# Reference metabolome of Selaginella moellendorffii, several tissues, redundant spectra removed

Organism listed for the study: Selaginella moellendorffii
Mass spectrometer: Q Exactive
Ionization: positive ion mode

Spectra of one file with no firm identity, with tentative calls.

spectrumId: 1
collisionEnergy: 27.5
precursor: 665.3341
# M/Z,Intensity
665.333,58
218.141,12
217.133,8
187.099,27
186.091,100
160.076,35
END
Ion formula probably C39H45N4O6+. Confidence 0.73.
Fragment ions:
160.076 C10H10NO+
186.091 C12H12NO+
187.099 C12H13NO+•
217.133 C13H17N2O+
218.141 C13H18N2O+•
665.333 C39H45N4O6+ precursor

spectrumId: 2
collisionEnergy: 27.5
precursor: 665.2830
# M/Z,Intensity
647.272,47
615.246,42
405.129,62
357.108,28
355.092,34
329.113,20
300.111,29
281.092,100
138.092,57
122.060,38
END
Candidate ion formulas, none certain: C34H41N4O10+, score 0.14. Mass differences fit H2O to 647.272. Small ions: 138.092 C8H12NO+, 122.060 C7H8NO+.

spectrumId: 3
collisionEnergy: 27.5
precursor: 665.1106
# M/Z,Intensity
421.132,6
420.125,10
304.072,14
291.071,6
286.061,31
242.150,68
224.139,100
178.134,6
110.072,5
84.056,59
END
Candidate ion formulas, none certain: C19H31N4O18P2+, score 0.08.
